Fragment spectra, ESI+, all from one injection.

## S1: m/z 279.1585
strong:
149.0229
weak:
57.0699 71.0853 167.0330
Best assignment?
Tentatively MEHP, CCCCC(CC)COC(=O)c1ccccc1C(=O)O (C16H22O4, [M+H]+). Class: Benzene and substituted derivatives. Elutes at 1504 s. Energy setting: 30.
Peaks: 149.0229 C8H5O3+; 71.0853 C5H11+; 57.0699 C4H9+
Possible structures for C16H22O4 [M+H]+ (probability): MEHP, CCCCC(CC)COC(=O)c1ccccc1C(=O)O 66%; Octyl hydrogen phthalate, CCCCCCCCOC(=O)c1ccccc1C(=O)O 4%; not listed 30%

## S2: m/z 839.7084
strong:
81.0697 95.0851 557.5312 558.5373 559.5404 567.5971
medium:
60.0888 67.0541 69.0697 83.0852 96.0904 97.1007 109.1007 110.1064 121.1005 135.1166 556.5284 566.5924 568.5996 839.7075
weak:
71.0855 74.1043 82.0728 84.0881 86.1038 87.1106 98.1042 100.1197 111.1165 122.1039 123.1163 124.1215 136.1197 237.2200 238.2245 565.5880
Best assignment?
Tentative composition C52H96NaO6+. The spectrum may be mixed. Elutes at 1507 s. Energy setting: 30.
Peaks: 839.7075 precursor; 559.5404 C36H72NaO2+; 558.5373 C38H70O2+•; 237.2200 C16H29O+; 135.1166 C10H15+; 123.1163 C9H15+; 121.1005 C9H13+; 111.1165 C8H15+; 109.1007 C8H13+; 97.1007 C7H13+; 95.0851 C7H11+; 83.0852 C6H11+; 81.0697 C6H9+; 71.0855 C5H11+; 69.0697 C5H9+; 67.0541 C5H7+

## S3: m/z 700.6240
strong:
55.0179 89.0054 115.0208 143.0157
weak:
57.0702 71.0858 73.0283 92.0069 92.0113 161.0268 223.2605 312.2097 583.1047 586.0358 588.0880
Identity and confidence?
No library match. No confident formula. By mass alone: 73.0283 C3H5O2+, 55.0179 C3H3O+. Elutes at 1509 s. Energy setting: 30.

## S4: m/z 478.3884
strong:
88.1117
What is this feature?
Tentative composition C29H52NO4+. Class: Steroids and steroid derivatives. This scan alone may not settle the call. Elutes at 1511 s. Energy setting: 30.
Peaks: 88.1117 C5H14N+

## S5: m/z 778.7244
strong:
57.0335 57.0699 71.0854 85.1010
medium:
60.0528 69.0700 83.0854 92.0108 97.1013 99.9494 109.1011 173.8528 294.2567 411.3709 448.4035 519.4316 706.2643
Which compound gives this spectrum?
Tentative composition C49H96NO5+. Elutes at 1516 s. Energy setting: 30.
Peaks: 109.1011 C8H13+; 97.1013 C7H13+; 85.1010 C6H13+; 83.0854 C6H11+; 71.0854 C5H11+; 69.0700 C5H9+; 57.0699 C4H9+; 57.0335 C3H5O+

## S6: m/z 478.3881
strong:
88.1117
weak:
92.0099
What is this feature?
Tentative composition C29H52NO4+. This scan alone may not settle the call. Elutes at 1518 s. Energy setting: 30.
Peaks: 88.1117 C5H14N+

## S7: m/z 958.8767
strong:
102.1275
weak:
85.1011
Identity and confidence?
Tentative composition C61H116NO6+. Elutes at 1523 s. Energy setting: 30.

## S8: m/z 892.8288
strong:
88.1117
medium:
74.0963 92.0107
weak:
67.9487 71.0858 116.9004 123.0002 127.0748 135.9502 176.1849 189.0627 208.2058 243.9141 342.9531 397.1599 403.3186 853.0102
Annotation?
Tentative composition C56H110NO6+. This scan alone may not settle the call. Elutes at 1524 s. Energy setting: 30.
Peaks: 403.3186 C26H43O3+; 208.2058 C14H26N+; 127.0748 C7H11O2+; 71.0858 C5H11+

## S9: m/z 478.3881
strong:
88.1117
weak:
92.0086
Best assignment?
Tentative composition C29H52NO4+. Class: Steroids and steroid derivatives. This scan alone may not settle the call. Elutes at 1524 s. Energy setting: 30.
Peaks: 88.1117 C5H14N+

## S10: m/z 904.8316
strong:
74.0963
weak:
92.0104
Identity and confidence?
Tentative composition C57H110NO6+. Elutes at 1525 s. Energy setting: 30.

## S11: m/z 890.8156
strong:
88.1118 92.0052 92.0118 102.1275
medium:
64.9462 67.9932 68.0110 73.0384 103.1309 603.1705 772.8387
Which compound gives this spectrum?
Tentative composition C56H108NO6+. Elutes at 1525 s. Energy setting: 30.

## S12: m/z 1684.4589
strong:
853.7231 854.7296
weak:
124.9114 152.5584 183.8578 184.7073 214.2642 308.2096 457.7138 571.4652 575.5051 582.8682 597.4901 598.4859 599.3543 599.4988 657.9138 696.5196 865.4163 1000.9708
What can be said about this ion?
Tentative composition C106H196NaO12+. This ion alone may not settle the call. Much of the strong signal is not assigned to this ion. Elutes at 1526 s. Energy setting: 30.

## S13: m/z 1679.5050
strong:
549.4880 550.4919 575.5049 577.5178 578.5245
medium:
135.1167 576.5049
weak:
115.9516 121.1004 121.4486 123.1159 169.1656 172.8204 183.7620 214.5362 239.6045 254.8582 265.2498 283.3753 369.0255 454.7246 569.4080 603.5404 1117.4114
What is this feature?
The ion is C106H200NO12+. This ion alone may not settle the call. Much of the strong signal is not assigned to this ion. Elutes at 1527 s. Energy setting: 30.

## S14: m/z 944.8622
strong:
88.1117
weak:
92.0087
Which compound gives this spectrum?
Tentative composition C60H114NO6+. Elutes at 1527 s. Energy setting: 30.

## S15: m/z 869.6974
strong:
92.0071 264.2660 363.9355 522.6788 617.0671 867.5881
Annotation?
Tentative composition C53H98KO6+. This ion alone may not settle the call. Much of the strong signal is not assigned to this ion. Elutes at 1528 s. Energy setting: 30.

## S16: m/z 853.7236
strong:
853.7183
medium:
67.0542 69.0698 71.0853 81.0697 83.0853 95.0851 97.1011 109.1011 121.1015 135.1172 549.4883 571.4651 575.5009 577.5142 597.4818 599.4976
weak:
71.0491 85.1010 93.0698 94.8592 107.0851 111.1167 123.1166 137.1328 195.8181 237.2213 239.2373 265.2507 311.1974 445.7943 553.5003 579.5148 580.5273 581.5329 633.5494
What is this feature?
Tentative composition C53H98NaO6+. Elutes at 1528 s. Energy setting: 30.
Peaks: 853.7183 precursor; 599.4976 C37H68NaO4+; 597.4818 C37H66NaO4+; 577.5142 C35H70NaO4+; 311.1974 C19H28NaO2+; 239.2373 C16H31O+; 237.2213 C16H29O+; 137.1328 C10H17+; 135.1172 C10H15+; 123.1166 C9H15+; 121.1015 C9H13+; 111.1167 C8H15+; 109.1011 C8H13+; 107.0851 C8H11+; 97.1011 C7H13+; 95.0851 C7H11+; 93.0698 C7H9+; 85.1010 C6H13+; 83.0853 C6H11+; 81.0697 C6H9+; 71.0853 C5H11+; 71.0491 C4H7O+; 69.0698 C5H9+; 67.0542 C5H7+

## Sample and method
Organism: Mus musculus
Mass spectrometer: Thermo Q Exactive Orbitrap
Cobalamin: 500 nM
Time: 96 h
Dose: 100 uM
Strain: 3T3-L1
Material: differentiated adipocytes (cultured cells)
Genotype: Bckdha knockout
Treatment: iso-FA 16:0[D7] tracer
Dataset: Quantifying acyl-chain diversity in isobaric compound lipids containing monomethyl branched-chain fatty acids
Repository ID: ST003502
